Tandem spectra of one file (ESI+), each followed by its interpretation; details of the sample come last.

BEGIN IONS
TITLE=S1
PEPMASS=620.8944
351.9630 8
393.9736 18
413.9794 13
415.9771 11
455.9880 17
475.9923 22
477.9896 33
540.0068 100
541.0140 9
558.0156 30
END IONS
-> Reads as inorganic or metal-containing ion. (p = 0.80). Retention time: 441 s.

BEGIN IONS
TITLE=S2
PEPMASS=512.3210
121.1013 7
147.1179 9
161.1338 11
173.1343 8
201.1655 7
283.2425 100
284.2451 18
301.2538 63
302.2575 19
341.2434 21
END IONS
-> C27H46NO8+; most likely C27H42O8 as [M+NH4]+. No structure assigned. A better scan would help confirm this. (p = 0.87). Retention time: 334 s.
Peak assignments: 121.1013 C9H13+; 147.1179 C11H15+; 283.2425 C21H31+; 301.2538 C21H33O+
Ranked candidates for C27H42O8 [M+NH4]+: 0.14 CC(=O)C1CCC2C3CCC4CC(OC5OC(C(=O)O)C(O)C(O)C5O)CCC4(C)C3CCC12C (in silico); 0.86 none of these

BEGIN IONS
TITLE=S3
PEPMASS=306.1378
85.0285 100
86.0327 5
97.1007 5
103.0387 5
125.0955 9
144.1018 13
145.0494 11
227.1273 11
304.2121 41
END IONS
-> Ion formula probably C13H24NO5S+. The call may need more than this one scan. (p = 0.55). Retention time: 194 s.
Peak assignments: 85.0285 C4H5O2+; 97.1007 C7H13+; 103.0387 C4H7O3+; 125.0955 C8H13O+ (C5H11NO4S lost); 144.1018 C7H14NO2+ (C6H10O3S lost); 145.0494 C6H9O4+ (C7H15NOS lost); 227.1273 C12H19O4+ (CH5NOS lost)

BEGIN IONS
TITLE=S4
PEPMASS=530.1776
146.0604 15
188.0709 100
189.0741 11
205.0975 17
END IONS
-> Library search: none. Candidate ion formulas, none certain: C25H28N3O10+ (score 0.32, explains 90%). Retention time: 63 s.

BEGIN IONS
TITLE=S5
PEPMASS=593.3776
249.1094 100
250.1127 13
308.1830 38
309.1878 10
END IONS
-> Ion formula probably C30H54N2NaO8+. Another ion of the same compound would help confirm this. (p = 0.79). Retention time: 221 s.
Peak assignments: 249.1094 C12H18NaO4+; 308.1830 C15H27NNaO4+

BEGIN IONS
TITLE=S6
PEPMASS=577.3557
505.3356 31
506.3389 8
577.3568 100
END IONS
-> [M+Na]+ of C27H54O11; best candidate, uncertain: CCCCCCCCOCCOCCOCCOCCOCCOCCOCCOCCOCCC(=O)O. (p = 0.51). Retention time: 319 s.
Ranked candidates for C27H54O11 [M+Na]+: 0.51 CCCCCCCCOCCOCCOCCOCCOCCOCCOCCOCCOCCC(=O)O; 0.49 none of these

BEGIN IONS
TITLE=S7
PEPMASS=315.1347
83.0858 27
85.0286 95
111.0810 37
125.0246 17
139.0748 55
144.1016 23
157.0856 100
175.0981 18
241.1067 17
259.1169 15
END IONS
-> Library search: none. No confident formula. Small ions: 157.0856 C8H13O3+, 144.1016 C7H14NO2+, 111.0810 C7H11O+, 85.0286 C4H5O2+, 83.0858 C6H11+. Retention time: 156 s.

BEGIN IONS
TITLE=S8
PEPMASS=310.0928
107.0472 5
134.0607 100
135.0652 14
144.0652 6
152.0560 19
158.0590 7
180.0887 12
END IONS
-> Ion formula probably C14H16NO7+. (p = 0.70). Retention time: 54 s.
Peak assignments: 134.0607 C8H8NO+ (C6H8O6 lost); 144.0652 C6H10NO3+ (C8H6O4 lost); 152.0560 C4H10NO5+ (C10H6O2 lost)
Ranked candidates for C14H15NO7 [M+H]+: 0.41 O=C(OC1=CN=C2C=CC=CC12)C1OC(O)(CO)C(O)C1O; 0.15 Indoxyl-beta-glucuronide, O=C(O)C1OC(Oc2c[nH]c3ccccc23)C(O)C(O)C1O; 0.44 none of these

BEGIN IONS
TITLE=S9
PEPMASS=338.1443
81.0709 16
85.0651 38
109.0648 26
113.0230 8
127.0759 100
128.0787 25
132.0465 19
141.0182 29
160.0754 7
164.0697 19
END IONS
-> Ion formula probably C13H24NO9+. A better scan would help confirm this. (p = 0.80). Retention time: 91 s.
Peak assignments: 81.0709 C6H9+; 85.0651 C5H9O+; 109.0648 C7H9O+; 113.0230 C5H5O3+; 127.0759 C7H11O2+; 141.0182 C6H5O4+ (C7H19NO5 lost); 160.0754 C10H10NO+ (C3H14O8 lost); 164.0697 C9H10NO2+ (C4H14O7 lost)

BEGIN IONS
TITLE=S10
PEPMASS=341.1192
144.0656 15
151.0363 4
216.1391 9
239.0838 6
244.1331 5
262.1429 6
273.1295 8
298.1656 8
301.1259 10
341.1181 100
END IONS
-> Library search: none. No confident formula. Small ions: 144.0656 C6H10NO3+. Retention time: 140 s.

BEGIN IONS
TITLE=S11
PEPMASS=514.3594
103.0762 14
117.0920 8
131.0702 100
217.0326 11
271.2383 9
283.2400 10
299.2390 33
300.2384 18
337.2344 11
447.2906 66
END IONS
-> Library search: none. No confident formula. Small ions: 131.0702 C6H11O3+. Retention time: 299 s.

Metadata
Source: Homo sapiens
Mass spectrometer: maXis
Preparation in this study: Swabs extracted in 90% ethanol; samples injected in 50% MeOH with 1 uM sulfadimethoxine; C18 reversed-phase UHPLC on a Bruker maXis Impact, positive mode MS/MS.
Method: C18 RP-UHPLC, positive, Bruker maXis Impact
Treatment: before probiotic supplement
Material: urine
Clinical group: pregnant
Project: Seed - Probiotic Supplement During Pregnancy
